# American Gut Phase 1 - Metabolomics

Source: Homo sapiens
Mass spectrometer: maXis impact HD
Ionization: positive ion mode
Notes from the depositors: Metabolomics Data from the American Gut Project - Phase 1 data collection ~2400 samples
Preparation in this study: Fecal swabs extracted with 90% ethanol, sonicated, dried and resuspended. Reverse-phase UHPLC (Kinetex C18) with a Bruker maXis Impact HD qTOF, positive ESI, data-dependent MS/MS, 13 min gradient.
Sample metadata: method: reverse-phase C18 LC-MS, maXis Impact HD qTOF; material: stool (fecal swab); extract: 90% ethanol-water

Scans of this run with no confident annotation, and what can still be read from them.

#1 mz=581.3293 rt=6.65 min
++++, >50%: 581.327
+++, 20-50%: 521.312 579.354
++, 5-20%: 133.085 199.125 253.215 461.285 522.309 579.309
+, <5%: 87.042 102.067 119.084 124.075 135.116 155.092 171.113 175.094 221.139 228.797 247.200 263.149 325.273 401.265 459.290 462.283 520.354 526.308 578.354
Tentative composition C31H49O10+. This scan alone may not settle the call.

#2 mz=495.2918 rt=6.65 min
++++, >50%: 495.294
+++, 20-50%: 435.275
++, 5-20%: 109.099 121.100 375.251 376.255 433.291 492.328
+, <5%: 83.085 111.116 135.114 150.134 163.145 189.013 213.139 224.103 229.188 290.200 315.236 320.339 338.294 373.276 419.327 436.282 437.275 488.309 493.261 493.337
By mass alone: 121.100 C9H13+, 111.116 C8H15+, 83.085 C6H11+.

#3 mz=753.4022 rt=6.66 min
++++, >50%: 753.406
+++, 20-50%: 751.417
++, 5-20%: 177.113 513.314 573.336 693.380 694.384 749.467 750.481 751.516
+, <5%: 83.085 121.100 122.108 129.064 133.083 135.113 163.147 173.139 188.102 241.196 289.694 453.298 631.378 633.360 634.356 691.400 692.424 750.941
Losses from the precursor: C6H12O6 to 573.336. By mass alone: 163.147 C12H19+, 129.064 C5H9N2O2+, 121.100 C9H13+, 83.085 C6H11+.

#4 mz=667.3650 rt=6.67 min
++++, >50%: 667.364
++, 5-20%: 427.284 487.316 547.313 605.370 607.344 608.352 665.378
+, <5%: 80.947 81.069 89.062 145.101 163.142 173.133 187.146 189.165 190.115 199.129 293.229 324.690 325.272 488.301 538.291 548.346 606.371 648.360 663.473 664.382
By mass alone: 163.142 C7H19N2O2+, 81.069 C6H9+.

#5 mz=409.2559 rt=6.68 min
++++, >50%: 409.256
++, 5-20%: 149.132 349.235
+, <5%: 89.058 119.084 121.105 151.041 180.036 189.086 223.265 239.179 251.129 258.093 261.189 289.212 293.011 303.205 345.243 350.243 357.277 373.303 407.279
By mass alone: 149.132 C11H17+, 119.084 C9H11+, 89.058 C4H9O2+. Possible markers: 89.058 (polyethylene glycol unit).

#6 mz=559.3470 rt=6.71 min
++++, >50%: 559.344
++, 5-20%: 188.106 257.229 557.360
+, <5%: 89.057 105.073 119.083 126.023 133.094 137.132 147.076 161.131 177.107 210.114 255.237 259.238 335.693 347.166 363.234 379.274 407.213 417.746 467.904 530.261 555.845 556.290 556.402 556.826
Tentative composition C27H52NaO10+. This ion alone may not settle the call.

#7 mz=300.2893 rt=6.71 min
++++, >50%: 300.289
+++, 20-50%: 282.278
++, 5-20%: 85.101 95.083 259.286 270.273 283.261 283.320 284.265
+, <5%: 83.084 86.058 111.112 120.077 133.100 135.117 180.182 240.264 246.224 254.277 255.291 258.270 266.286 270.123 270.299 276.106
Likely formula C18H37NO2 ([M+H]+, ion C18H38NO2+).

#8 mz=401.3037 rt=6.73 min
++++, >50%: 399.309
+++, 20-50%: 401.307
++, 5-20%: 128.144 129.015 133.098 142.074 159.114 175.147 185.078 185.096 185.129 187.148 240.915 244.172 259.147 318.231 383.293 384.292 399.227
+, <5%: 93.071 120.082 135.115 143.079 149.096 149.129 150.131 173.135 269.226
Tentative composition C26H41O3+. Some main peaks are unassigned, so the spectrum may be mixed.

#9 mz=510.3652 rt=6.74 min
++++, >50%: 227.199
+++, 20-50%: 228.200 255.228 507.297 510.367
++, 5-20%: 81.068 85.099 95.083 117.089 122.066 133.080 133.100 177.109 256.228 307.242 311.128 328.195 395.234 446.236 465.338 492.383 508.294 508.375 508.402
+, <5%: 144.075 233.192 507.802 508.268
Tentative composition C25H52NO9+. This scan alone may not settle the call.

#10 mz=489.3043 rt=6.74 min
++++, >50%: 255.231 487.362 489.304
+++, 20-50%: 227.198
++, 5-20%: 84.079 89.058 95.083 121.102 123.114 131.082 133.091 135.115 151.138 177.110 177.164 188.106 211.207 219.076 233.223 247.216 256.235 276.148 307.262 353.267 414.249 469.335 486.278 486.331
By mass alone: 135.115 C10H15+.

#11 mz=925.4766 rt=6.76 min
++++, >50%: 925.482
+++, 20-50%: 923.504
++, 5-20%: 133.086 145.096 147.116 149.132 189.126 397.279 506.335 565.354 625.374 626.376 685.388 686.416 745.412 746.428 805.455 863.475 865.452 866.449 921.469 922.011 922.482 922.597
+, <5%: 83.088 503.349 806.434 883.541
Losses from the precursor: C2H4O2 to 865.452. By mass alone: 149.132 C11H17+, 147.116 C11H15+.

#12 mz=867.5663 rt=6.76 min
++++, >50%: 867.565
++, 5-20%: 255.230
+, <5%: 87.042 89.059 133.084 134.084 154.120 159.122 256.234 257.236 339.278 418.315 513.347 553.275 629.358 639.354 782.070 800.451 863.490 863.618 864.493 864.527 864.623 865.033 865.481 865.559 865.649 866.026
By mass alone: 159.122 C6H15N4O+, 89.059 C4H9O2+, 87.042 C4H7O2+. Possible markers: 89.059 (polyethylene glycol unit).

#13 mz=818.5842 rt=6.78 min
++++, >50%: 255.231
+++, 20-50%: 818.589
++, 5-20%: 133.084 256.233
[M+NH4]+ of C40H80O15; probably CCCCCCCCCCCCCC(=O)OCCOCCOCCOCCOCCOCCOCCOCCOCCOCCOCCOCCOCCO or a near isomer.
Structure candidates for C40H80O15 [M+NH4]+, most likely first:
- CCCCCCCCCCCCCC(=O)OCCOCCOCCOCCOCCOCCOCCOCCOCCOCCOCCOCCOCCO, p=76%
- other, p=24%
Peak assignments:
- 133.084 C6H13O3+
- 255.231 C16H31O2+

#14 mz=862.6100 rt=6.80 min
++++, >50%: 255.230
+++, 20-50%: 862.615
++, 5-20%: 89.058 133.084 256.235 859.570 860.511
[M+NH4]+ of C42H84O16; probably CCCCCCCCCCCCCC(=O)OCCOCCOCCOCCOCCOCCOCCOCCOCCOCCOCCOCCOCCOCCO or a near isomer.
Structure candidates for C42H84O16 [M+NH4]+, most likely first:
- CCCCCCCCCCCCCC(=O)OCCOCCOCCOCCOCCOCCOCCOCCOCCOCCOCCOCCOCCOCCO, p=74%
- other, p=26%
Peak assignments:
- 89.058 C4H9O2+
- 133.084 C6H13O3+
- 255.230 C16H31O2+

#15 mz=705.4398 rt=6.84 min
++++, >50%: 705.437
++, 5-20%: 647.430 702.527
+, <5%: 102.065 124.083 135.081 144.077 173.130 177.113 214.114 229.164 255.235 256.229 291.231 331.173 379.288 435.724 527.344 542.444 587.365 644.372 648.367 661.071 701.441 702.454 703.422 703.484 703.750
Composition C34H66NaO13+; not identified further. This scan alone may not settle the call.

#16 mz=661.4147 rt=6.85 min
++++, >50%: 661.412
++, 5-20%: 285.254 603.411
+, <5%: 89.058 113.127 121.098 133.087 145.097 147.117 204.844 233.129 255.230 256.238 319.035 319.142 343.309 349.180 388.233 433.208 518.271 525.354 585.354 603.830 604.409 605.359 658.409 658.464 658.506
Composition C32H62NaO12+; not identified further. This scan alone may not settle the call.

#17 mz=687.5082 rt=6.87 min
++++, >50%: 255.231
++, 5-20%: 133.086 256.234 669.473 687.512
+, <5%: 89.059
Tentative composition C35H73O12+. What was isolated is the M+2 isotope of that ion.

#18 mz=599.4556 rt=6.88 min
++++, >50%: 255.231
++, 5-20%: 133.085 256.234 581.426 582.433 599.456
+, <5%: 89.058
Tentative composition C31H65O10+. What was isolated is the M+2 isotope of that ion.

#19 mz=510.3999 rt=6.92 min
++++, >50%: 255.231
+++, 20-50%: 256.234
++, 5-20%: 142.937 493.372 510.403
[M+NH4]+ of C26H52O8; a weak lead is CCCCCCCCCCCCCC(=O)OCCOCCOCCOCCOCCOCCO or something close to it. Likely class: Fatty Acyls.
Structure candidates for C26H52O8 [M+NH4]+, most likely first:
- CCCCCCCCCCCCCC(=O)OCCOCCOCCOCCOCCOCCO, p=60%
- other, p=40%
Peak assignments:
- 255.231 C16H31O2+
- 493.372 C26H53O8+
